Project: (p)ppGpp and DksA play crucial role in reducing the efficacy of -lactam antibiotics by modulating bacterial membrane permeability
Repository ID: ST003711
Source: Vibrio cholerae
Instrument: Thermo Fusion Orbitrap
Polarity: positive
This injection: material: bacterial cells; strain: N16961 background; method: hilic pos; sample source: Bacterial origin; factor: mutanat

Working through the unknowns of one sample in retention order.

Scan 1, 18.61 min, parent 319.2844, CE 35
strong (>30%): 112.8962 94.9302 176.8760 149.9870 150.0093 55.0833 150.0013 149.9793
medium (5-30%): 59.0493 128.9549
Ion formula probably C18H39O4+. Another ion of the same compound would help confirm this. Much of the strong signal is not assigned to this ion.

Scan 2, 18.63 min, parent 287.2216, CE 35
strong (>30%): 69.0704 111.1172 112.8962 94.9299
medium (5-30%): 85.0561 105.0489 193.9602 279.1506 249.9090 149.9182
Ion formula probably C16H31O4+. This scan alone may not settle the call. Much of the strong signal is not assigned to this ion.

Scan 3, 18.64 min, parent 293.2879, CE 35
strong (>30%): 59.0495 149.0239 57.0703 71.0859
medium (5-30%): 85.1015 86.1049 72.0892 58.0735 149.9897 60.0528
C16H38NO3+; most likely C16H34O3 as [M+NH4]+. No structure assigned. The selected precursor is its M+1 isotope peak.

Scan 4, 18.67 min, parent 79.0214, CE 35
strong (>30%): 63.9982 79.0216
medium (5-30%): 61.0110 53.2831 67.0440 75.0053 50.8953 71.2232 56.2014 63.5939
Tentatively Dimethyl sulfoxide, C[S+](C)[O-] (C2H6OS, [M+H]+).

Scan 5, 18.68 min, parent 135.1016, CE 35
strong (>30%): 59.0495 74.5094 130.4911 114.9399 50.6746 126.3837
Composition C6H15O3+; not identified further. This scan alone may not settle the call. Much of the strong signal is not assigned to this ion.

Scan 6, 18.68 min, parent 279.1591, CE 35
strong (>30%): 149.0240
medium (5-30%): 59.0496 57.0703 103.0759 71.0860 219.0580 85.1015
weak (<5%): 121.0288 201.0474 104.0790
C16H23O4+; most likely C16H22O4 as [M+H]+. No structure assigned. Likely class: Benzene and substituted derivatives.
Ranked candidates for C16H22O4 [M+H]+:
Dibutyl phthalate, CCCCOC(=O)c1ccccc1C(=O)OCCCC, p=0.30
Octyl hydrogen phthalate, CCCCCCCCOC(=O)c1ccccc1C(=O)O, p=0.09
Diisobutyl phthalate, CC(C)COC(=O)c1ccccc1C(=O)OCC(C)C, p=0.07
none of these, p=0.54
Peak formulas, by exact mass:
149.0240 C8H5O3+
121.0288 C7H5O2+
103.0759 C5H11O2+
85.1015 C6H13+
71.0860 C5H11+
59.0496 C3H7O+
57.0703 C4H9+

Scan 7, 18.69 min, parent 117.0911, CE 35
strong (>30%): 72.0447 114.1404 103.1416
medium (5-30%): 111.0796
C6H13O2+; most likely C6H12O2 as [M+H]+. No structure assigned. Much of the strong signal is not assigned to this ion.

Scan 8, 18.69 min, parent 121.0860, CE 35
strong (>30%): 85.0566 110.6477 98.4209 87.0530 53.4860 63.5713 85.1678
Ion formula probably C5H13O3+. This scan alone may not settle the call. Much of the strong signal is not assigned to this ion.

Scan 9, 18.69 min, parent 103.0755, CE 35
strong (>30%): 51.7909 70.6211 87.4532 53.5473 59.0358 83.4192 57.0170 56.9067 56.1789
C5H11O2+; most likely C5H10O2 as [M+H]+. No structure assigned. Much of the strong signal is not assigned to this ion.

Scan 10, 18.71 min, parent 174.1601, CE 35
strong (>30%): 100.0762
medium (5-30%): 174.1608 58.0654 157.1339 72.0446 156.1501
Tentatively N-[3-(3-aminopropylamino)propyl]acetamide, CC(=O)NCCCNCCCN (C8H19N3O, [M+H]+). Likely class: Carboxylic acids and derivatives.
Ranked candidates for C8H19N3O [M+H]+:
N-[3-(3-aminopropylamino)propyl]acetamide, CC(=O)NCCCNCCCN, p=0.52
none of these, p=0.48
Peak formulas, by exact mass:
174.1608 C8H20N3O+ precursor
157.1339 C8H17N2O+
156.1501 C8H18N3+
100.0762 C5H10NO+
72.0446 C3H6NO+
58.0654 C3H8N+

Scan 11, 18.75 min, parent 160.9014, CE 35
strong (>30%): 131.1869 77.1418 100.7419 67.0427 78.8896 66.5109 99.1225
Reads as inorganic or metal-containing ion. This scan alone may not settle the call.

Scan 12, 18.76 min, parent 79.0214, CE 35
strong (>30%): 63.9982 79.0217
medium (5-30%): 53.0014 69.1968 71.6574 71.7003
Likely Dimethyl sulfoxide, C[S+](C)[O-] (C2H6OS, [M+H]+). This scan alone may not settle the call.
Ranked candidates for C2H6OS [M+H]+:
Dimethyl sulfoxide, C[S+](C)[O-], p=0.73
2-Mercaptoethanol, OCCS, p=0.10
1-sulfanylethanol, CC(O)S, p=0.04
none of these, p=0.13

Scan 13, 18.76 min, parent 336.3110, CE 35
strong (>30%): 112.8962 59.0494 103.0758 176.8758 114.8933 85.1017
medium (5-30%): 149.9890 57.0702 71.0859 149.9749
Ion formula probably C18H42NO4+. Much of the strong signal is not assigned to this ion.

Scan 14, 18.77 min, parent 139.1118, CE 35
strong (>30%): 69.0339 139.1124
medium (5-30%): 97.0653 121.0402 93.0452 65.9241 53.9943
Tentatively Isophorone, CC1=CC(=O)CC(C)(C)C1 (C9H14O, [M+H]+).
Ranked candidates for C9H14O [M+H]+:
Isophorone, CC1=CC(=O)CC(C)(C)C1, p=0.52
3,4,5-trimethylcyclohex-2-en-1-one, CC1=CC(=O)CC(C)C1C, p=0.07
4-ethyl-3,4-dimethylcyclopent-2-en-1-one, CCC1(C)CC(=O)C=C1C, p=0.05
5-ethyl-3-methylcyclohex-2-en-1-one, CCC1CC(=O)C=C(C)C1, p=0.03
none of these, p=0.33
Peak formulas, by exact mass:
139.1124 C9H15O+ precursor
97.0653 C6H9O+
69.0339 C4H5O+

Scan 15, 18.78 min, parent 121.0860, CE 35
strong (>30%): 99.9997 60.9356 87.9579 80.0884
C5H13O3+; most likely C5H12O3 as [M+H]+. No structure assigned. Much of the strong signal is not assigned to this ion.

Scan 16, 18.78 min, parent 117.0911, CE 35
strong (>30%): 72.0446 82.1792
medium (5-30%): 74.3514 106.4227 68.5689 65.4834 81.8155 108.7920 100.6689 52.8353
Composition C6H13O2+; not identified further. This scan alone may not settle the call. Much of the strong signal is not assigned to this ion.

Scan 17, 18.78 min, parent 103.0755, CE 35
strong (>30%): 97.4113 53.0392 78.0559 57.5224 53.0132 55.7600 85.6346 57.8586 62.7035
C5H11O2+; most likely C5H10O2 as [M+H]+. No structure assigned. Much of the strong signal is not assigned to this ion.

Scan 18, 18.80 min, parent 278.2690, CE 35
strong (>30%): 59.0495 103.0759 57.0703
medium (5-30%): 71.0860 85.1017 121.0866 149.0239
Tentatively 1-[2-(2-methoxyethoxy)ethoxy]decane, CCCCCCCCCCOCCOCCOC or a related isomer (C15H32O3, [M+NH4]+).
Ranked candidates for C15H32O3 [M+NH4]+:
1-[2-(2-methoxyethoxy)ethoxy]decane, CCCCCCCCCCOCCOCCOC, p=0.52
2-(1-decoxypropan-2-yloxy)ethanol, CCCCCCCCCCOCC(C)OCCO, p=0.04
none of these, p=0.44
Peak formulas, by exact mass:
121.0866 C5H13O3+
103.0759 C5H11O2+
85.1017 C6H13+
71.0860 C5H11+
59.0495 C3H7O+
57.0703 C4H9+

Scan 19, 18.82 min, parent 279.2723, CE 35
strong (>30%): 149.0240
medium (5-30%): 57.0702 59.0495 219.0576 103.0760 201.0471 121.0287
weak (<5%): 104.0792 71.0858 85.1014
Composition C15H36NO3+; not identified further. The selected precursor is its M+1 isotope peak. The spectrum may be mixed.

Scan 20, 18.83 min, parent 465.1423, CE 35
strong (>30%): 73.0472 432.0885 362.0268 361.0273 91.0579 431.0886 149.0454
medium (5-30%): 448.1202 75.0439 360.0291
Reads as metal adduct ion.

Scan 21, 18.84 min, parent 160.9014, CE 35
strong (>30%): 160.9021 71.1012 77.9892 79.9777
Reads as inorganic or metal-containing ion. This scan alone may not settle the call.

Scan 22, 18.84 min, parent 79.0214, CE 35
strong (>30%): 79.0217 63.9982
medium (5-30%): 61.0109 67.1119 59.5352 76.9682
Composition C2H7OS+; not identified further.
Ranked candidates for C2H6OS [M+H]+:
Dimethyl sulfoxide, C[S+](C)[O-], p=0.10
2-Mercaptoethanol, OCCS, p=0.05
none of these, p=0.85
Peak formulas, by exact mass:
79.0217 C2H7OS+ precursor
61.0109 C2H5S+

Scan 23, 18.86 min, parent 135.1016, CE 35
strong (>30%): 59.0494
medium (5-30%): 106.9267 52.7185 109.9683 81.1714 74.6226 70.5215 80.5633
C6H15O3+; most likely C6H14O3 as [M+H]+. No structure assigned. Much of the strong signal is not assigned to this ion.

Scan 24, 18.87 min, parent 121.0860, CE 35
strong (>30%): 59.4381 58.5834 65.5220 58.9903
Composition C5H13O3+; not identified further. This scan alone may not settle the call. Much of the strong signal is not assigned to this ion.

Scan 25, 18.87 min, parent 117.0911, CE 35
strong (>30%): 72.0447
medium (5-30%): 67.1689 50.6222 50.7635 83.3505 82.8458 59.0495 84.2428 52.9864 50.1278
C6H13O2+; most likely C6H12O2 as [M+H]+. No structure assigned. Much of the strong signal is not assigned to this ion.

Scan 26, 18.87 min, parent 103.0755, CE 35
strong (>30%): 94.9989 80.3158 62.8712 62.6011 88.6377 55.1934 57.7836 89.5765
Composition C5H11O2+; not identified further. This scan alone may not settle the call. Much of the strong signal is not assigned to this ion.

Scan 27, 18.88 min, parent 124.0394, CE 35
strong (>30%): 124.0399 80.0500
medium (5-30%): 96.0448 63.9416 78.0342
Tentatively nicotinic acid, O=C(O)c1cccnc1 (C6H5NO2, [M+H]+).
Ranked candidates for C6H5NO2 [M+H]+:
nicotinic acid, O=C(O)c1cccnc1, p=0.51
Isonicotinic acid, O=C(O)c1ccncc1, p=0.18
none of these, p=0.31
Peak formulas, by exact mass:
124.0399 C6H6NO2+ precursor
96.0448 C5H6NO+
80.0500 C5H6N+
78.0342 C5H4N+

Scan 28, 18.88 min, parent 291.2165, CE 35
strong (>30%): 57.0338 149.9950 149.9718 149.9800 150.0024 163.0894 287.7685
Composition C15H31O5+; not identified further. This scan alone may not settle the call. Much of the strong signal is not assigned to this ion.

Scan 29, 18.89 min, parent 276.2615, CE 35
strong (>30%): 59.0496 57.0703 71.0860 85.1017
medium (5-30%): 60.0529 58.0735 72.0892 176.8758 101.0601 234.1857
C16H35O3+; most likely C16H34O3 as [M+H]+. No structure assigned. The selected precursor is its M+1 isotope peak.

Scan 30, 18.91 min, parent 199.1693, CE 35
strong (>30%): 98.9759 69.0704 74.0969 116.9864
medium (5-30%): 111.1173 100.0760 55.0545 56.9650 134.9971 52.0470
Ion formula probably C12H23O2+. Much of the strong signal is not assigned to this ion.
